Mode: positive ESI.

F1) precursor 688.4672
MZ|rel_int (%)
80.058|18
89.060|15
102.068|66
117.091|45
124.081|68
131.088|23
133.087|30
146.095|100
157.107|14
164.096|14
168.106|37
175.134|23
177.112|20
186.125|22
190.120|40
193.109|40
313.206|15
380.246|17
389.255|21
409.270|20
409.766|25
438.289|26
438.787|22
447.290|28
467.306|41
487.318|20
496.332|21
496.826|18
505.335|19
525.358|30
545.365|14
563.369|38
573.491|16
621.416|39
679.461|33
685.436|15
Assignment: By mass alone: 133.087 C6H13O3+, 89.060 C4H9O2+. Commonly read as 133.087 (polyethylene glycol unit), though other structures fit. Retention 11.0 min.

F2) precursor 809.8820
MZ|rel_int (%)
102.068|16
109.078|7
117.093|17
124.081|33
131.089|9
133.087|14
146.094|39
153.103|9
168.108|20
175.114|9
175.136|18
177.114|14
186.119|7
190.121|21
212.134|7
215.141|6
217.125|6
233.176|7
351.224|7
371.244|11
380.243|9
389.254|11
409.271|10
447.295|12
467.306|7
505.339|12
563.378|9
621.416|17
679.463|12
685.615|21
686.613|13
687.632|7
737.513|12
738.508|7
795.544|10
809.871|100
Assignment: By mass alone: 153.103 C8H13N2O+, 133.087 C6H13O3+. Commonly read as 133.087 (polyethylene glycol unit), though other structures fit. Retention 10.5 min.

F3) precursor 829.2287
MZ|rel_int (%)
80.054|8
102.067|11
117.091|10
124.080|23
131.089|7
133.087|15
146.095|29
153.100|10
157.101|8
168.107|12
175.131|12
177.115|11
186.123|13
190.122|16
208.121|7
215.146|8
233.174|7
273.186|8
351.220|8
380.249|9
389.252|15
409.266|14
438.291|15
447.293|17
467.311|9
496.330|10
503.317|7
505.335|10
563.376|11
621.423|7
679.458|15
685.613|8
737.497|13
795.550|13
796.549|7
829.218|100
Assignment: By mass alone: 157.101 C12H13+, 133.087 C6H13O3+. Commonly read as 133.087 (polyethylene glycol unit), though other structures fit. Retention 10.8 min.

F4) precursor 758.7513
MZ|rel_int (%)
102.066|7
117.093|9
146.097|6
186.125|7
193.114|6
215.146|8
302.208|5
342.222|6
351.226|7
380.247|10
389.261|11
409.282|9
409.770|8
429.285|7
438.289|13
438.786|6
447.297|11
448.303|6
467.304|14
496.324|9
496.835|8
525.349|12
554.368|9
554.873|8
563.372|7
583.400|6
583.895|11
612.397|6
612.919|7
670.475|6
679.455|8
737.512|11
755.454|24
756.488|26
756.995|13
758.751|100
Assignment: By mass alone: 146.097 C10H12N+, 102.066 C3H8N3O+. Retention 12.1 min.

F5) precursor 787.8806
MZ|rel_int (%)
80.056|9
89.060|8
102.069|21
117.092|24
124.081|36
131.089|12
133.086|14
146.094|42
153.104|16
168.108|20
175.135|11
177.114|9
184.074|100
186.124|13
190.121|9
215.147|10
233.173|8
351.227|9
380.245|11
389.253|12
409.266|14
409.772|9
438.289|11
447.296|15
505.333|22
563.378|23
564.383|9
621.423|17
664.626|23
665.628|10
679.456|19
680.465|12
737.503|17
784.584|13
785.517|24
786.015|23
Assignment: By mass alone: 133.086 C6H13O3+, 117.092 C6H13O2+, 89.060 C4H9O2+. Retention 10.6 min.

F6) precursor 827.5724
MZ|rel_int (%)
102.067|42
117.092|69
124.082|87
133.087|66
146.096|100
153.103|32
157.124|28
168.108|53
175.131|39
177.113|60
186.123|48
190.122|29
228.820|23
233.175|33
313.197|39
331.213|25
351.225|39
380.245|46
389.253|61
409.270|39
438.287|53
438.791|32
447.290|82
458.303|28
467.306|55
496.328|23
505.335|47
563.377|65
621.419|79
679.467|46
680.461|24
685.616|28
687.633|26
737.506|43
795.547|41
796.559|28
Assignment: Neutral losses: CH4O to 795.547. By mass alone: 153.103 C8H13N2O+, 133.087 C6H13O3+. Commonly read as 133.087 (polyethylene glycol unit), though other structures fit. Retention 10.8 min.

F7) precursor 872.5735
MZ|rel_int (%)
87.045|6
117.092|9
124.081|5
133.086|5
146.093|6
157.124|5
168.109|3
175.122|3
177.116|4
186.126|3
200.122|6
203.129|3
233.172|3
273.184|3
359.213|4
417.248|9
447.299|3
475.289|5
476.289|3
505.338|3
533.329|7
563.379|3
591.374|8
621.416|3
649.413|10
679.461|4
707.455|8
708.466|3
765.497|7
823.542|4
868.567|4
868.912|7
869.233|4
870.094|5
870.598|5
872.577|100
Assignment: By mass alone: 117.092 C6H13O2+, 87.045 C4H7O2+. Retention 11.0 min.

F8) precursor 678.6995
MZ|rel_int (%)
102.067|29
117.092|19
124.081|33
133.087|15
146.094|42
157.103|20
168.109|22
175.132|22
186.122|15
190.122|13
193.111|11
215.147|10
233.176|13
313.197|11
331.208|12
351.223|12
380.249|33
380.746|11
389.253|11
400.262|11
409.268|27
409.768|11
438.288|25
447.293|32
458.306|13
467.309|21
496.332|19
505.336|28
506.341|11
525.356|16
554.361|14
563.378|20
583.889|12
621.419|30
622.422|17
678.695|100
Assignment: By mass alone: 133.087 C6H13O3+, 117.092 C6H13O2+. Commonly read as 133.087 (polyethylene glycol unit), though other structures fit. Retention 11.1 min.

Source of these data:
Source given for the study: food metagenome
Mass spectrometer: maXis
Preparation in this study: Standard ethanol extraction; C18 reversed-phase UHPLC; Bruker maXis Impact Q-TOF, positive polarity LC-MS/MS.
Extract: ethanol
Material: mushroom
Method: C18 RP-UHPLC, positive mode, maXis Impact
Treatment: cooked
Study: GFOP - Food - Plate12 fruit vegetable
